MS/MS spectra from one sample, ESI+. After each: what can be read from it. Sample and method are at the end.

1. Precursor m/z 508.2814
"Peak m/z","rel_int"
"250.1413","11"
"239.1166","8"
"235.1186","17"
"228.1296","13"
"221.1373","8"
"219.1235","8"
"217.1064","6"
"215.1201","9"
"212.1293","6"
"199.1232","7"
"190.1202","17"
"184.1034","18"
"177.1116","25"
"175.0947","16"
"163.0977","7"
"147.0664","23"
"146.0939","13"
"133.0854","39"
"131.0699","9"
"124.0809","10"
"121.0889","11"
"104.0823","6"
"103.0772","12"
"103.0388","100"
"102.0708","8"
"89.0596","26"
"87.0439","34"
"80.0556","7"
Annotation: By mass alone: 163.0977 C8H11N4+, 147.0664 C7H7N4+, 103.0388 C4H7O3+, 89.0596 C4H9O2+, 87.0439 C4H7O2+. Possible markers: 89.0596 (polyethylene glycol unit). RT 3.6 min.

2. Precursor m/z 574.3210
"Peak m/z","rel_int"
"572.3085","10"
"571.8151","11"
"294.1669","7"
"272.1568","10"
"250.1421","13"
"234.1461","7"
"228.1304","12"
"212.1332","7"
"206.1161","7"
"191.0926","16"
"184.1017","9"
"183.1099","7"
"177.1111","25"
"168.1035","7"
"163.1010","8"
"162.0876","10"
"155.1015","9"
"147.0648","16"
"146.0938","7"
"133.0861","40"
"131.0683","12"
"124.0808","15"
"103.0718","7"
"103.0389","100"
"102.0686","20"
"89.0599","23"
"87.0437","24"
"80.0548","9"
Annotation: Best ion formula, uncertain: C28H48NO11+. The call may need more than this one scan. Estimated probability 0.64. RT 3.7 min.
Annotated peaks: 147.0648: C6H11O4+; 133.0861: C6H13O3+; 103.0389: C4H7O3+; 89.0599: C4H9O2+; 87.0437: C4H7O2+

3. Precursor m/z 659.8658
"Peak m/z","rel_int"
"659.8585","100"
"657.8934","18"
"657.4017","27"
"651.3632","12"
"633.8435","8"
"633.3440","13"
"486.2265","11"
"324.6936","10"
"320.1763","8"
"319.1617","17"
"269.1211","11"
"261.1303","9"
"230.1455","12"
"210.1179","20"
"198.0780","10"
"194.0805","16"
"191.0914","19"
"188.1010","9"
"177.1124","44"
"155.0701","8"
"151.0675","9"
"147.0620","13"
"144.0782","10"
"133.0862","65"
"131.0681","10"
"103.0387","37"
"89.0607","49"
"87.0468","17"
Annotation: By mass alone: 155.0701 C8H11O3+, 133.0862 C6H13O3+, 103.0387 C4H7O3+. Possible markers: 133.0862 (polyethylene glycol unit). RT 3.8 min.

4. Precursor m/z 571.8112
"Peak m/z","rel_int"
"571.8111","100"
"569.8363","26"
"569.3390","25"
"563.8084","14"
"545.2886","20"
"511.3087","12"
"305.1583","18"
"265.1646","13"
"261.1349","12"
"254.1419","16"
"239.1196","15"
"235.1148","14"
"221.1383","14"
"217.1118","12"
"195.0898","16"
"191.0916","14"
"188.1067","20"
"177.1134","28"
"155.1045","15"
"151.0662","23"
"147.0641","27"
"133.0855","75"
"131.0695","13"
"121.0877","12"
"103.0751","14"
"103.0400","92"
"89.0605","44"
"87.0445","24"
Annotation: By mass alone: 103.0751 C5H11O2+, 87.0445 C4H7O2+. RT 3.7 min.

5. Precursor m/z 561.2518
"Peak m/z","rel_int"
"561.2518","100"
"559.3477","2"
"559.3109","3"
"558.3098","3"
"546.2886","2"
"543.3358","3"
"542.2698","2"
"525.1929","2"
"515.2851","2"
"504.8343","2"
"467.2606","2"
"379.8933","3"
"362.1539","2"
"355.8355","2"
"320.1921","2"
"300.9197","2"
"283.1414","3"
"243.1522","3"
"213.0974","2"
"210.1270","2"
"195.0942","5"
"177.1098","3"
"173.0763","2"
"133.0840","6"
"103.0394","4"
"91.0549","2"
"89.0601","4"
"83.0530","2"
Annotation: By mass alone: 103.0394 C4H7O3+, 91.0549 C7H7+, 89.0601 C4H9O2+. Possible markers: 91.0549 (benzyl or tropylium), 89.0601 (polyethylene glycol unit). RT 3.7 min.

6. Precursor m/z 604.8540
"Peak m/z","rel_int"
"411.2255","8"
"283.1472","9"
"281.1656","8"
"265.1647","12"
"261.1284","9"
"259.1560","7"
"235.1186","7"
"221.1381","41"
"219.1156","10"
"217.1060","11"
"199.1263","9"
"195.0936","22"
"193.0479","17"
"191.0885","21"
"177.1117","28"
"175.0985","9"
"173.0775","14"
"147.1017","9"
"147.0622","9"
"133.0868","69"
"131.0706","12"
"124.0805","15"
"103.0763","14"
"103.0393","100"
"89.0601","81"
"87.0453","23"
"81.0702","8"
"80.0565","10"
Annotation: By mass alone: 147.1017 C7H15O3+, 131.0706 C6H11O3+, 103.0393 C4H7O3+, 89.0601 C4H9O2+, 81.0702 C6H9+. Possible markers: 89.0601 (polyethylene glycol unit). RT 3.7 min.

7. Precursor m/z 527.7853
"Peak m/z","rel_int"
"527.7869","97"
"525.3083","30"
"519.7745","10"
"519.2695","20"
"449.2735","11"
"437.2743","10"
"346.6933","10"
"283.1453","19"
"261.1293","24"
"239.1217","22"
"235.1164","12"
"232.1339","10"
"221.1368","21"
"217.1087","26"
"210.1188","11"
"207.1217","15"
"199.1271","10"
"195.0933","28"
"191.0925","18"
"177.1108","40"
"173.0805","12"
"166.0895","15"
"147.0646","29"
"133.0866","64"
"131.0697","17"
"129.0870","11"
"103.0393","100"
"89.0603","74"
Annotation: By mass alone: 103.0393 C4H7O3+, 89.0603 C4H9O2+. Possible markers: 89.0603 (polyethylene glycol unit). RT 3.6 min.

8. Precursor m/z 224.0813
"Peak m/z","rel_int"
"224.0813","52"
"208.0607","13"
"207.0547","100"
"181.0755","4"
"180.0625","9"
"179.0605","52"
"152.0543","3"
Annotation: Likely phenazine-1-carboxamide, NC(=O)c1cccc2nc3ccccc3nc12 (C13H9N3O, [M+H]+). A better scan would help confirm this. Estimated probability 0.80. RT 3.7 min.
Annotated peaks: 224.0813: precursor; 207.0547: C13H7N2O+ (NH3 lost); 179.0605: C12H7N2+ (CH3NO lost)
Ranked candidates for C13H9N3O [M+H]+: phenazine-1-carboxamide, NC(=O)c1cccc2nc3ccccc3nc12, p=0.80; none of these, p=0.20

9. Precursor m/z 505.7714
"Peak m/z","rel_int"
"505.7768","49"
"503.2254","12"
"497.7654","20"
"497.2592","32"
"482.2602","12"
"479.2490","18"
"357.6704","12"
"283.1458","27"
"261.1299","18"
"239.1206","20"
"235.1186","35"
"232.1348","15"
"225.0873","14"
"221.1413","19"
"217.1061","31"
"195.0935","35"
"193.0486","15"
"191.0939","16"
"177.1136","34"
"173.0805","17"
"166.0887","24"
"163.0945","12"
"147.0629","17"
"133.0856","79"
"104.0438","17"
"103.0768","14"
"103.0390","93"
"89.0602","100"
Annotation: By mass alone: 103.0390 C4H7O3+, 89.0602 C4H9O2+. Possible markers: 89.0602 (polyethylene glycol unit). RT 3.6 min.

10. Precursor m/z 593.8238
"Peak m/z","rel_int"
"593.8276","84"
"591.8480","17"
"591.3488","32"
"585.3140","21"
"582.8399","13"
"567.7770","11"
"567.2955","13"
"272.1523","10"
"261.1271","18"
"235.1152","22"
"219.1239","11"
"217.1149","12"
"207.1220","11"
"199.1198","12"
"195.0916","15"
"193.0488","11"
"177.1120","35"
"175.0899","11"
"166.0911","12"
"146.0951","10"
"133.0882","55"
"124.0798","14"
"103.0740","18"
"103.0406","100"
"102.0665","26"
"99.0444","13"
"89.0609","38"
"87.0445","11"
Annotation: By mass alone: 102.0665 C3H8N3O+, 99.0444 C5H7O2+, 87.0445 C4H7O2+. RT 3.7 min.

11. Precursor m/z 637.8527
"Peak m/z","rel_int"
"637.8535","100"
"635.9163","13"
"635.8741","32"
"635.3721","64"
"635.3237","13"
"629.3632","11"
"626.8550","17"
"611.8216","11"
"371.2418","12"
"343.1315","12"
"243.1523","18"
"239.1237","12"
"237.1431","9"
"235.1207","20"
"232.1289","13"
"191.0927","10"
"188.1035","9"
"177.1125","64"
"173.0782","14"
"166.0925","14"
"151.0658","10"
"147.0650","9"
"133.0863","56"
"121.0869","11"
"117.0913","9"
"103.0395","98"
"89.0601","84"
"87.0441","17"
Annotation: By mass alone: 133.0863 C6H13O3+, 117.0913 C6H13O2+, 103.0395 C4H7O3+, 89.0601 C4H9O2+, 87.0441 C4H7O2+. Possible markers: 133.0863 (polyethylene glycol unit), 89.0601 (polyethylene glycol unit). RT 3.8 min.

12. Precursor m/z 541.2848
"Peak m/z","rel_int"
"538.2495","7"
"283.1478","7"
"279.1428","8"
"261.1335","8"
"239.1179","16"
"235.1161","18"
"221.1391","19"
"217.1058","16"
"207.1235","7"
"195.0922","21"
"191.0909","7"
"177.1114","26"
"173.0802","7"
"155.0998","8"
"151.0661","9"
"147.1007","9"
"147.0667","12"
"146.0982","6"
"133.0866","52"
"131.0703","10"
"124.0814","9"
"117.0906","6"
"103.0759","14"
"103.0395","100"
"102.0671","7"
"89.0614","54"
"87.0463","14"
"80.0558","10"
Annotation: By mass alone: 147.0667 C7H7N4+, 131.0703 C6H11O3+, 103.0759 C5H11O2+, 103.0395 C4H7O3+. RT 3.6 min.

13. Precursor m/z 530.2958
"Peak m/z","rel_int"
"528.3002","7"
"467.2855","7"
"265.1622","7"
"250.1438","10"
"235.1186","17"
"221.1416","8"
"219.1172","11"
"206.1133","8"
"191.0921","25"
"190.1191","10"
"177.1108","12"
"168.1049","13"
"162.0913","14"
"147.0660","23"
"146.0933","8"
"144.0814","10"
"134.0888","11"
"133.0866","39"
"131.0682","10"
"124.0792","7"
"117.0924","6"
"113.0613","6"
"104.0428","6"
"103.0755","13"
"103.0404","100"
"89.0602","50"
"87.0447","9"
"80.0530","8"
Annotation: By mass alone: 144.0814 C10H10N+, 103.0755 C5H11O2+, 89.0602 C4H9O2+, 87.0447 C4H7O2+. Possible markers: 89.0602 (polyethylene glycol unit). RT 3.7 min.

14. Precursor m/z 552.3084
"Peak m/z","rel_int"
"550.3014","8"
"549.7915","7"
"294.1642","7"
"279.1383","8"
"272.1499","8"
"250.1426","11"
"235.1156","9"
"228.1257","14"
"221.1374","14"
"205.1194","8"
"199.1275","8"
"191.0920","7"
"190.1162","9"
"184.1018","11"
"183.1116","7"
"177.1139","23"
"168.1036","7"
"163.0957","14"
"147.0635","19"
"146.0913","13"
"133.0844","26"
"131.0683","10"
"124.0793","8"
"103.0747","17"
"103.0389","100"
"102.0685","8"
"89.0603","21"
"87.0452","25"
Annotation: By mass alone: 103.0389 C4H7O3+, 89.0603 C4H9O2+. Possible markers: 89.0603 (polyethylene glycol unit). RT 3.7 min.

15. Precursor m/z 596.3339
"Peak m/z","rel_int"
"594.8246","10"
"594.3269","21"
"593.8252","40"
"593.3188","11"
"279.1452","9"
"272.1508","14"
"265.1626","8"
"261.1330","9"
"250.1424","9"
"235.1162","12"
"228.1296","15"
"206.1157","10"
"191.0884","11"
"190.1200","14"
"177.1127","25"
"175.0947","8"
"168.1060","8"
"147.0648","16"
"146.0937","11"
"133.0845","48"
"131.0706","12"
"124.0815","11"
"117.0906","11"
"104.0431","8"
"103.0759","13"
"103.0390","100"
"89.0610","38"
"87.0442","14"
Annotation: By mass alone: 131.0706 C6H11O3+, 103.0759 C5H11O2+, 103.0390 C4H7O3+, 87.0442 C4H7O2+. RT 3.7 min.

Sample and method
Species: Homo sapiens
Mass spectrometer: maXis impact HD
Study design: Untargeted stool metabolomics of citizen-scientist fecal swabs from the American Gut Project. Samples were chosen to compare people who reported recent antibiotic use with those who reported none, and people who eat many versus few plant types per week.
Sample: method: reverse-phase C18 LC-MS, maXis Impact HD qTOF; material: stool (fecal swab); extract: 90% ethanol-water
Data set: American Gut Phase 1 - Metabolomics
MassIVE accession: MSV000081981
